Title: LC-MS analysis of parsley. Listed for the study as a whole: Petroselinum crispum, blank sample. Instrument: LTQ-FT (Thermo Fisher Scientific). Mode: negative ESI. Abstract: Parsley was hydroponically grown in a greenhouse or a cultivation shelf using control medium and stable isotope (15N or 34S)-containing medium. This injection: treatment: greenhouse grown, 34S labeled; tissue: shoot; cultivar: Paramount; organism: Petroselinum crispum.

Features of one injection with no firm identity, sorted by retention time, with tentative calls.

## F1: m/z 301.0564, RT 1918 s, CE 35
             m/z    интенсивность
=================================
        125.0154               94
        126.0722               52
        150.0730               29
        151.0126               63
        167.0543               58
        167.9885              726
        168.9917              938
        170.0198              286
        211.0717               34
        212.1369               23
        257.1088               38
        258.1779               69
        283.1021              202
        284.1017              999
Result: Composition C12H13O9-; not identified further. A better scan would help confirm this. Some main peaks are unassigned, so the spectrum may be mixed.

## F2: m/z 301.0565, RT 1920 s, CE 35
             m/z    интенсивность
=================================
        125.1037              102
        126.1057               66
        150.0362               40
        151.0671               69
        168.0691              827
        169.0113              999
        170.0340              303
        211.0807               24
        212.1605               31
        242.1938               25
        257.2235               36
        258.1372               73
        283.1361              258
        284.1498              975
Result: Composition C12H13O9-; not identified further. A better scan would help confirm this. Some main peaks are unassigned, so the spectrum may be mixed.

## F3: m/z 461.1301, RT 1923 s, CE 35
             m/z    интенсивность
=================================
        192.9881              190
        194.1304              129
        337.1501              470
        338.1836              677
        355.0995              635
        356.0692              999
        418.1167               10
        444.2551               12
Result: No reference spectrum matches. Formula candidates: C23H26ClN2O4S-, score 0.09.

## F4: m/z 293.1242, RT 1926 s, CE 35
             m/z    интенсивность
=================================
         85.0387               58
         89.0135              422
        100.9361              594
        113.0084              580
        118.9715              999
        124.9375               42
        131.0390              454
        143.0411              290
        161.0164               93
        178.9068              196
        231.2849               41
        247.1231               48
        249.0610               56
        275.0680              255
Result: Ion formula probably C12H21O8-. Some main peaks are unassigned, so the spectrum may be mixed.

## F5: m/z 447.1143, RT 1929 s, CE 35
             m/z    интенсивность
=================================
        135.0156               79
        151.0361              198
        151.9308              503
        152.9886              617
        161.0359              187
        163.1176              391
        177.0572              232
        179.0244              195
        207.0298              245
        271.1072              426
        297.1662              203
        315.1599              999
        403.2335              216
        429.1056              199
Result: Ion formula probably C18H23O13-. A better scan would help confirm this. Some main peaks are unassigned, so the spectrum may be mixed.

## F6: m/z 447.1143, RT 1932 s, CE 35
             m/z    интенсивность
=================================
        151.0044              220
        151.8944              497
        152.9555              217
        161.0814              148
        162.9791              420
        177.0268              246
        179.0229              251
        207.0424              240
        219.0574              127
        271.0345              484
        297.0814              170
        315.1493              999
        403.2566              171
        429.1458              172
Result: Ion formula probably C18H23O13-. A better scan would help confirm this. Some main peaks are unassigned, so the spectrum may be mixed.

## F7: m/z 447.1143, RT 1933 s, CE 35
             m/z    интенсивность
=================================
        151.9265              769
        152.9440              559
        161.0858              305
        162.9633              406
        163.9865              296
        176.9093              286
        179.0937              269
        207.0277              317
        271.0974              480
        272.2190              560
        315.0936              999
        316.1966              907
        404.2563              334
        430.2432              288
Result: Ion formula probably C18H23O13-. A better scan would help confirm this. Some main peaks are unassigned, so the spectrum may be mixed.

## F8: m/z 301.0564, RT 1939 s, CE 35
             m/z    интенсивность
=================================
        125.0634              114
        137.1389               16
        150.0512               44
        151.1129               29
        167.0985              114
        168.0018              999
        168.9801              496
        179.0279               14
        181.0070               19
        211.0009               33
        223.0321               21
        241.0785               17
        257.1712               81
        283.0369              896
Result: Composition C12H13O9-; not identified further. A better scan would help confirm this. Some main peaks are unassigned, so the spectrum may be mixed.
